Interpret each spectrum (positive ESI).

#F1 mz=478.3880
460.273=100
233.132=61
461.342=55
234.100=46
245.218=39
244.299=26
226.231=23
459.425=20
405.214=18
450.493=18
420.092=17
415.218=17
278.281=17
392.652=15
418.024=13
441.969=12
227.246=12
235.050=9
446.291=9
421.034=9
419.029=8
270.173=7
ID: Best ion formula, uncertain: C29H52NO4+. Some main peaks are unassigned, so the spectrum may be mixed. Retention 11.5 min.

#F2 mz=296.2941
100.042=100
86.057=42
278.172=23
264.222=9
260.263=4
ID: Best ion formula, uncertain: C19H38NO+. A better scan would help confirm this. Retention 11.6 min.

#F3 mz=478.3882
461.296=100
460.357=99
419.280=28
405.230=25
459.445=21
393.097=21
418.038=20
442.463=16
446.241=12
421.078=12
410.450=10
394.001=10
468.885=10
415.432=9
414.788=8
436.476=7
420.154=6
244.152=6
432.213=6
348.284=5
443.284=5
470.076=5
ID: Best ion formula, uncertain: C29H52NO4+. Some main peaks are unassigned, so the spectrum may be mixed. Retention 11.7 min.

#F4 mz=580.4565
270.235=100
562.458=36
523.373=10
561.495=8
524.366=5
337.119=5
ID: Best ion formula, uncertain: C34H62NO6+. A better scan would help confirm this. Retention 11.7 min.

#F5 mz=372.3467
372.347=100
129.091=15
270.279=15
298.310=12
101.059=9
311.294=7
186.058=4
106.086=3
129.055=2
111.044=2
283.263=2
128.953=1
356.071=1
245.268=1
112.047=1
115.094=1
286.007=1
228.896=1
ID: Best ion formula, uncertain: C22H46NO3+. A better scan would help confirm this. Retention 11.7 min.
Peaks: 372.347 precursor; 311.294 C20H39O2+; 298.310 C19H40NO+; 283.263 C18H35O2+; 270.279 C17H36NO+; 129.091 C7H13O2+; 129.055 C6H9O3+; 111.044 C6H7O2+; 106.086 C4H12NO2+; 101.059 C5H9O2+

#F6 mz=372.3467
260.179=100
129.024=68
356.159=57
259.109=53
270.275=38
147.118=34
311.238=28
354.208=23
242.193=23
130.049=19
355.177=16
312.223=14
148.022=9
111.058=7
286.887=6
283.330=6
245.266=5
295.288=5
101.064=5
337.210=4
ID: Best ion formula, uncertain: C22H46NO3+. A better scan would help confirm this. Some main peaks are unassigned, so the spectrum may be mixed. Retention 11.7 min.

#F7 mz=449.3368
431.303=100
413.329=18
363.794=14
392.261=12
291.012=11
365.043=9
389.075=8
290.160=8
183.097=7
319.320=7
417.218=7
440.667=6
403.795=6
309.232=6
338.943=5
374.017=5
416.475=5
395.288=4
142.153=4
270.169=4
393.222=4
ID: Best ion formula, uncertain: C26H45N2O4+. A better scan would help confirm this. Retention 11.8 min.
Peaks: 431.303 C26H41NO4+•; 270.169 C14H24NO4+

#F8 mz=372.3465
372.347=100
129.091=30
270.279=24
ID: Best ion formula, uncertain: C22H46NO3+. A better scan would help confirm this. Retention 11.9 min.
Peaks: 372.347 precursor; 270.279 C17H36NO+; 129.091 C7H13O2+

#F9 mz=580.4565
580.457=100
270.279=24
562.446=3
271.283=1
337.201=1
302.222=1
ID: Best ion formula, uncertain: C34H62NO6+. A better scan would help confirm this. Retention 11.9 min.
Peaks: 580.457 precursor; 562.446 C34H60NO5+; 337.201 C19H29O5+; 270.279 C17H36NO+

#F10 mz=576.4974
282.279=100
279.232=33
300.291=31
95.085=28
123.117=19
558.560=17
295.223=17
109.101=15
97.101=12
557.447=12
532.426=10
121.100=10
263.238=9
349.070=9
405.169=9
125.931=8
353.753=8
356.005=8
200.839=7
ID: Best ion formula, uncertain: C36H66NO4+. Retention 12.1 min.
Peaks: 300.291 C18H38NO2+; 282.279 C18H36NO+; 279.232 C18H31O2+; 123.117 C9H15+; 109.101 C8H13+; 97.101 C7H13+; 95.085 C7H11+

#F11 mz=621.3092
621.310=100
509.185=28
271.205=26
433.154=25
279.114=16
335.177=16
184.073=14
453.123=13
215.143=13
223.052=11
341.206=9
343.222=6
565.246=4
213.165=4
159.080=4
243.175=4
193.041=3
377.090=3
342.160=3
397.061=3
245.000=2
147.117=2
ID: Mass differences fit C4H8 to 565.246. Low-mass fragments fit 147.117 C11H15+. No confident formula. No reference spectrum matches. Retention 12.2 min.

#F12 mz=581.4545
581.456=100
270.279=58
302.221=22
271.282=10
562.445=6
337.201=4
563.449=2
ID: Best ion formula, uncertain: C36H62NaO4+. Another ion of the same compound would help confirm this. Retention 12.2 min.

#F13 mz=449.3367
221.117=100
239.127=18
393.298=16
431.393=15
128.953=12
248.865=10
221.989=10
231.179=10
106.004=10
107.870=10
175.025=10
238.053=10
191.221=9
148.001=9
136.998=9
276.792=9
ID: Best ion formula, uncertain: C26H45N2O4+. Retention 12.3 min.
Peaks: 393.298 C24H41O4+; 239.127 C13H19O4+; 221.117 C13H17O3+

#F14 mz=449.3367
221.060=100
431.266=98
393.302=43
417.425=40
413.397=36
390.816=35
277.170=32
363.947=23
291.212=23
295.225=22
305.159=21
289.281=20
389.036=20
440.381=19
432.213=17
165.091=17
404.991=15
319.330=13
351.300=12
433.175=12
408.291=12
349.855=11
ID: Best ion formula, uncertain: C26H45N2O4+. A better scan would help confirm this. Some main peaks are unassigned, so the spectrum may be mixed. Retention 12.3 min.

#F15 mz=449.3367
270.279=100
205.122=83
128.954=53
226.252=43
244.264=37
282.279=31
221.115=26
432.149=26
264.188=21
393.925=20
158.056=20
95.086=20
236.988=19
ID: Best ion formula, uncertain: C26H45N2O4+. Class: Benzopyrans. Retention 12.4 min.
Peaks: 282.279 C18H36NO+; 270.279 C17H36NO+; 244.264 C15H34NO+; 226.252 C15H32N+; 205.122 C13H17O2+; 95.086 C7H11+
Candidates for C26H41NO4 [M+NH4]+, with the chance of each: CC=C(CCCCCCCCCCC1(C)CCc2c(C)c(O)c(C)c(C)c2O1)[N+](=O)[O-] (0.13); CCC(=CCCCCCCCCCC1(C)CCc2c(C)c(O)c(C)c(C)c2O1)[N+](=O)[O-] (0.08); Cc1c(C)c2c(c(C)c1O)CCC(C)(CCCCCCCCCCCC=C[N+](=O)[O-])O2 (0.07); CCCCCCCCCC(=CCCC1(C)CCc2c(C)c(O)c(C)c(C)c2O1)[N+](=O)[O-] (0.05); CCCC(=CCCCCCCCCC1(C)CCc2c(C)c(O)c(C)c(C)c2O1)[N+](=O)[O-] (0.04); not listed (0.63)

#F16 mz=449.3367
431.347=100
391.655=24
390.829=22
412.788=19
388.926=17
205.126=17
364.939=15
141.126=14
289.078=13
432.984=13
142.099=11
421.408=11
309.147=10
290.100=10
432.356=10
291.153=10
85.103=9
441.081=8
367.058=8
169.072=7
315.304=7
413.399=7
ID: Best ion formula, uncertain: C26H45N2O4+. A better scan would help confirm this. Some main peaks are unassigned, so the spectrum may be mixed. Retention 12.5 min.

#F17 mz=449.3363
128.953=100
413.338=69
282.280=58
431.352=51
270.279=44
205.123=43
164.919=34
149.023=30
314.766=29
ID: Best ion formula, uncertain: C26H45N2O4+. A better scan would help confirm this. Retention 12.6 min.

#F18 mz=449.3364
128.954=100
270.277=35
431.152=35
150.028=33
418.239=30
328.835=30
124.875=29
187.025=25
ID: Best ion formula, uncertain: C26H45N2O4+. A better scan would help confirm this. Retention 12.8 min.

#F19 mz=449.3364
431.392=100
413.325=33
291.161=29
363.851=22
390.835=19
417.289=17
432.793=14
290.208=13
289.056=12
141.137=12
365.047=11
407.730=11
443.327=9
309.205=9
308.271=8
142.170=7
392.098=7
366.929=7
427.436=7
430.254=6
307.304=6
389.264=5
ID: Best ion formula, uncertain: C26H45N2O4+. A better scan would help confirm this. Some main peaks are unassigned, so the spectrum may be mixed. Retention 12.8 min.

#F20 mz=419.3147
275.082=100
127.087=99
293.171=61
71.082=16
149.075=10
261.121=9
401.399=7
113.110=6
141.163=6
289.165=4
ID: Best ion formula, uncertain: C26H43O4+. A better scan would help confirm this. Some main peaks are unassigned, so the spectrum may be mixed. Retention 12.8 min.

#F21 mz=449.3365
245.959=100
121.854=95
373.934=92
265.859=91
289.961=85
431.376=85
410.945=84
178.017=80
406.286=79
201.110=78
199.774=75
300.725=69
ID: Best ion formula, uncertain: C26H45N2O4+. A better scan would help confirm this. Retention 12.9 min.

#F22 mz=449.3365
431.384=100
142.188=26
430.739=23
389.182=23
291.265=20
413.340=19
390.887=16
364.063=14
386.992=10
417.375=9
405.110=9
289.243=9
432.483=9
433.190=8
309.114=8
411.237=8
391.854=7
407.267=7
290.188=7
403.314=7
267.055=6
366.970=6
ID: Best ion formula, uncertain: C26H45N2O4+. A better scan would help confirm this. Some main peaks are unassigned, so the spectrum may be mixed. Retention 13.0 min.

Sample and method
Organism: Homo sapiens
Sample: material: plasma; extract: modified Folch chloroform/methanol; method: LC-MS positive mode, Orbitrap Velos, CSH column
Study: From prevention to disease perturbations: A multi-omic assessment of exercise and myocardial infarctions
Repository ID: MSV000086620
